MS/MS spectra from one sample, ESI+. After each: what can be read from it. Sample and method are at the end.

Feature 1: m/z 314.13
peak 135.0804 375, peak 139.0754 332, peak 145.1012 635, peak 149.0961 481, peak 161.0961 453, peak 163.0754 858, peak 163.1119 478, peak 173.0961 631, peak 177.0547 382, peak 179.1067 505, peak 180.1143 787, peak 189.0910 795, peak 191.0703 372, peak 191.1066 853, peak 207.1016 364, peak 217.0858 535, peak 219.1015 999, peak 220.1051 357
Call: Likely calcium adduct ion: CaC16H22N2O2+. Estimated probability 0.51. It comes off at 1.5 min.

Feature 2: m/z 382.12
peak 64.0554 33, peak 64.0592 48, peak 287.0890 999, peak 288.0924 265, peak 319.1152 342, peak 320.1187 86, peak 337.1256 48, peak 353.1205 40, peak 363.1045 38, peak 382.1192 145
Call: Ion formula probably C16H22NaO9+. What was isolated is the M+1 isotope of that ion. Estimated probability 0.82. It comes off at 1.5 min.

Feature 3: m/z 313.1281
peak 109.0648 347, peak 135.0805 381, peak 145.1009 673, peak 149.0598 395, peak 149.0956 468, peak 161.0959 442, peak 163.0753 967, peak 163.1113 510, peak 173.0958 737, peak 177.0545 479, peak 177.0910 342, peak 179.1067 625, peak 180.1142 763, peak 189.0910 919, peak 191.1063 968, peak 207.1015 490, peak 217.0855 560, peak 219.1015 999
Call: Fragments with one fitting formula: 145.1009 C11H13+, 135.0805 C9H11O+, 109.0648 C7H9O+. It comes off at 1.5 min.

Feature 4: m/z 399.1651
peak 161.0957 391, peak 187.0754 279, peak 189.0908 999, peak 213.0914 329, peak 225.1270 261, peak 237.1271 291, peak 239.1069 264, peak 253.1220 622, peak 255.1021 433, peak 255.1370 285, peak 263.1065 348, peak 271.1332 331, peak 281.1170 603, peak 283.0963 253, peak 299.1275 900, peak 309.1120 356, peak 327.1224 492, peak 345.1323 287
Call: No confident match or formula. It comes off at 1.5 min.

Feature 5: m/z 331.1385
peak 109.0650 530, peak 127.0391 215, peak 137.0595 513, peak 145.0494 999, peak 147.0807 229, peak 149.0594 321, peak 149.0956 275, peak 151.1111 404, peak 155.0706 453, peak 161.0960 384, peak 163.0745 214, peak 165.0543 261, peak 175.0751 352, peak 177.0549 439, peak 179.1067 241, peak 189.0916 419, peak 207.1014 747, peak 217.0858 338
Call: Fragments with one fitting formula: 155.0706 C8H11O3+, 127.0391 C6H7O3+, 109.0650 C7H9O+. It comes off at 1.5 min.

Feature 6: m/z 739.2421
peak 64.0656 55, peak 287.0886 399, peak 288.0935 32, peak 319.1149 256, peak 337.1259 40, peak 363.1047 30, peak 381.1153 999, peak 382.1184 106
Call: No confident match or formula. It comes off at 1.5 min.

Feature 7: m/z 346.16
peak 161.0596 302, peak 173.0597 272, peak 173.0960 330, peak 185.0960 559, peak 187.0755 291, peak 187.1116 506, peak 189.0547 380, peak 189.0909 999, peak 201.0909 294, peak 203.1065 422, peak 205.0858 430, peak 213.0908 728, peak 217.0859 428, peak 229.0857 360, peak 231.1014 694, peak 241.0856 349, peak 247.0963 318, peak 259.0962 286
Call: No confident match or formula. It comes off at 1.6 min.

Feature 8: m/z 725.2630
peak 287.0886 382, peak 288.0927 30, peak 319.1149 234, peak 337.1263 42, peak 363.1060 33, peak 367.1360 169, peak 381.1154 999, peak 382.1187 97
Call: Unknown. It comes off at 1.6 min.

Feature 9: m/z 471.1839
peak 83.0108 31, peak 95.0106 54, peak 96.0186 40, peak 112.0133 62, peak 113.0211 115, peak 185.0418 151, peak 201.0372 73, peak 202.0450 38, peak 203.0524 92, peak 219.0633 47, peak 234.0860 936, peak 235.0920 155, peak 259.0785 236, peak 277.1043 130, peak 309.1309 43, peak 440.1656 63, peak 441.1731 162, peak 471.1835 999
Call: No annotation. It comes off at 1.6 min.

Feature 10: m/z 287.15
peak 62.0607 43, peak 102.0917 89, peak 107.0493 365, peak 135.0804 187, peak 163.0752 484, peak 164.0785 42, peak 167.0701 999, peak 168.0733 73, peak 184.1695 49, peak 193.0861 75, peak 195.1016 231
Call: Fragments with one fitting formula: 135.0804 C9H11O+, 107.0493 C7H7O+, 102.0917 C5H12NO+. It comes off at 1.6 min.

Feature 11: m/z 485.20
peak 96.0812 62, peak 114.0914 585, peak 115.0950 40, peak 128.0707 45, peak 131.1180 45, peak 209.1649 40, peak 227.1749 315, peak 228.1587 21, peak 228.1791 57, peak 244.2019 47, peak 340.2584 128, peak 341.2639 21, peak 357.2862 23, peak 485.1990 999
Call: Fragments with one fitting formula: 131.1180 C6H15N2O+, 128.0707 C6H10NO2+, 114.0914 C6H12NO+, 96.0812 C6H10N+. It comes off at 1.6 min.

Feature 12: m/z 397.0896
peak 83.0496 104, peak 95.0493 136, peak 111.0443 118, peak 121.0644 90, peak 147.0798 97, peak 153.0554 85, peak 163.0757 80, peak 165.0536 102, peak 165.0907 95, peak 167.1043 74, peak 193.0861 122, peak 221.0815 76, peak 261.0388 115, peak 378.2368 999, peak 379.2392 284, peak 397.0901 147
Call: Fragments with one fitting formula: 111.0443 C6H7O2+, 95.0493 C6H7O+, 83.0496 C5H7O+. It comes off at 1.6 min.

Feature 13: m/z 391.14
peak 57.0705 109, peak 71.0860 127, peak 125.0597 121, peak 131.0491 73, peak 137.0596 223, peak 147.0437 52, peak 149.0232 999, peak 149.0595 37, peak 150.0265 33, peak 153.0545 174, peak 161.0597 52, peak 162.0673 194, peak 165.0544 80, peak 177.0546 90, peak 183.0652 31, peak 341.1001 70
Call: Fragments with one fitting formula: 153.0545 C8H9O3+, 125.0597 C7H9O2+, 71.0860 C5H11+. It comes off at 1.6 min.

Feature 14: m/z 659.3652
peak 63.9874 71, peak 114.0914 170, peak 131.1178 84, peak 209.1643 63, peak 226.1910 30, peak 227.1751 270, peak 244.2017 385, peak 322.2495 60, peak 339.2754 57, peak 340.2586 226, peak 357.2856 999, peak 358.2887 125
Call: Fragments with one fitting formula: 131.1178 C6H15N2O+, 114.0914 C6H12NO+. It comes off at 1.7 min.

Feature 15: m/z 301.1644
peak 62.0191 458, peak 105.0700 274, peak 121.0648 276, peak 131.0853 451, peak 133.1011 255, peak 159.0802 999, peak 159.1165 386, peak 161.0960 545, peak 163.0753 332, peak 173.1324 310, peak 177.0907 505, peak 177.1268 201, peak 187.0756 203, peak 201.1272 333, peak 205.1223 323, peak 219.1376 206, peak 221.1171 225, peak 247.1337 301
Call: Fragments with one fitting formula: 121.0648 C8H9O+, 105.0700 C8H9+. It comes off at 1.7 min.

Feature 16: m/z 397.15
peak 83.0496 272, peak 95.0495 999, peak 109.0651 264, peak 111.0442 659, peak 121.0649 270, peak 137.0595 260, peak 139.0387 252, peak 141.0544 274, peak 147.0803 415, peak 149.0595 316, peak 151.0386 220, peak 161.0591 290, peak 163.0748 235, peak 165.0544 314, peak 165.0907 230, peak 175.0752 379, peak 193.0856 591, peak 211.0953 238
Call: Fragments with one fitting formula: 141.0544 C7H9O3+, 139.0387 C7H7O3+, 121.0649 C8H9O+, 111.0442 C6H7O2+, 109.0651 C7H9O+, 95.0495 C6H7O+, 83.0496 C5H7O+. It comes off at 1.7 min.

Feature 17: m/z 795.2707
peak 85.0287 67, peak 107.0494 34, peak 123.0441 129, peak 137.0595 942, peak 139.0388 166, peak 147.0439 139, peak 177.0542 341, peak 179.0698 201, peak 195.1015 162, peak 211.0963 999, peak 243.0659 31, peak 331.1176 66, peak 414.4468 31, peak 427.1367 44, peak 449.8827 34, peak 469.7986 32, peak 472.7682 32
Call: Fragments with one fitting formula: 139.0388 C7H7O3+, 123.0441 C7H7O2+, 85.0287 C4H5O2+. It comes off at 1.7 min.

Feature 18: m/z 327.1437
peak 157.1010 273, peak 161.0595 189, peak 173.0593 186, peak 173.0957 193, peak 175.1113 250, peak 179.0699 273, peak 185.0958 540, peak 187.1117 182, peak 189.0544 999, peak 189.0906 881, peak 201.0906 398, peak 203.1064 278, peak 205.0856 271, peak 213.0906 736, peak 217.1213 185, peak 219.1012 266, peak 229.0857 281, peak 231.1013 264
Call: Fragments with one fitting formula: 157.1010 C12H13+. It comes off at 1.7 min.

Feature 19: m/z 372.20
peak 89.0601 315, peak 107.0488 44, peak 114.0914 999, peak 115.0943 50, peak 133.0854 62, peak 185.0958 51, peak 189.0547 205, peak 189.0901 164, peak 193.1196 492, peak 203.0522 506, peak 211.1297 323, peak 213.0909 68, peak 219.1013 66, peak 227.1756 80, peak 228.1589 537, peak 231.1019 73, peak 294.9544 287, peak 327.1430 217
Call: Fragments with one fitting formula: 114.0914 C6H12NO+, 89.0601 C4H9O2+. Commonly read as 89.0601 (polyethylene glycol unit), though other structures fit. It comes off at 1.7 min.

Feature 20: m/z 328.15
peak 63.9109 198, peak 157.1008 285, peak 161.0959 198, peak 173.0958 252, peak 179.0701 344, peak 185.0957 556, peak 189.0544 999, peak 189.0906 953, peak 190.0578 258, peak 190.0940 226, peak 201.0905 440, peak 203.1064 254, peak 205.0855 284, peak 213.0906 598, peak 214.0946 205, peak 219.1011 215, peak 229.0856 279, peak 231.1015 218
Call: Fragments with one fitting formula: 161.0959 C11H13O+, 157.1008 C12H13+. It comes off at 1.7 min.

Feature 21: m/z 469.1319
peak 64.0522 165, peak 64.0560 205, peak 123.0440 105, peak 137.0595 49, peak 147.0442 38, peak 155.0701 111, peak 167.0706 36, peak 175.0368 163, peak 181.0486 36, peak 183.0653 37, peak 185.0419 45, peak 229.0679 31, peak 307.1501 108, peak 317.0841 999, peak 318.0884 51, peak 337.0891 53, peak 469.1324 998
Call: Fragments with one fitting formula: 155.0701 C8H11O3+, 123.0440 C7H7O2+. It comes off at 1.7 min.

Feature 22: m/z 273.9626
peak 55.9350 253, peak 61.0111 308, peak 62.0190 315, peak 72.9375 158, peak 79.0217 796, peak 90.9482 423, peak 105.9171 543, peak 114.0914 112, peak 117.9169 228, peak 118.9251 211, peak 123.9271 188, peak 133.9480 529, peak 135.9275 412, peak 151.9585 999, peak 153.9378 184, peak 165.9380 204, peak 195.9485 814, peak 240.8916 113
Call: Reads as inorganic or metal-containing ion. Estimated probability 0.80. It comes off at 1.7 min.

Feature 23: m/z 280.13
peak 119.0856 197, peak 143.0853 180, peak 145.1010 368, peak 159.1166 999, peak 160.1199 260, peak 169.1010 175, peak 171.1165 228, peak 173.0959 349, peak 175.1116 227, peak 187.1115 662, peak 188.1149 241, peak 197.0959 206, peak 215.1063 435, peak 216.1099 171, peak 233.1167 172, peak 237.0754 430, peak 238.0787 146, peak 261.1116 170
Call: Fragments with one fitting formula: 171.1165 C13H15+, 169.1010 C13H13+, 159.1166 C12H15+, 145.1010 C11H13+, 143.0853 C11H11+, 119.0856 C9H11+. It comes off at 1.8 min.

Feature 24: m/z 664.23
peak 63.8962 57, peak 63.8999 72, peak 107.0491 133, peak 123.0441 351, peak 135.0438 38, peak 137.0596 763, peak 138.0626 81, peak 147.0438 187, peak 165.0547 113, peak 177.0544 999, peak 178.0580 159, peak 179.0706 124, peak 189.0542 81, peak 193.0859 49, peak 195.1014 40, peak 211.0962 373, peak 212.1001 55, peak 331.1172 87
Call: Ion formula probably C32H39O15+. What was isolated is the M+1 isotope of that ion. Estimated probability 0.77. It comes off at 1.8 min.

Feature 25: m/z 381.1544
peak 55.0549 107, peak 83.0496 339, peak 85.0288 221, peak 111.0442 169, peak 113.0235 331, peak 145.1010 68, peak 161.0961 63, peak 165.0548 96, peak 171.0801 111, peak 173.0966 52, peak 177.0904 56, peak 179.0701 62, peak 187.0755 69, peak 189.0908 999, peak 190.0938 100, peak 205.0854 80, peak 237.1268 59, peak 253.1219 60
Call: Fragments with one fitting formula: 145.1010 C11H13+, 113.0235 C5H5O3+, 111.0442 C6H7O2+, 85.0288 C4H5O2+, 83.0496 C5H7O+. It comes off at 1.8 min.

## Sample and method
Source: Euphorbiaceae
Instrument: Q-Exactive Plus
Preparation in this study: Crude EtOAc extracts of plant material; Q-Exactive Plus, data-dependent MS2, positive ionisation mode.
Material: plant crude extract
Setting: New Caledonia
Method: Q-Exactive Plus, ddMS2, positive mode
Extract: ethyl acetate
Dataset: New Caledonian Euphorbiaceae part1
Tags: euphorbiaceae, new-caledonia
Repository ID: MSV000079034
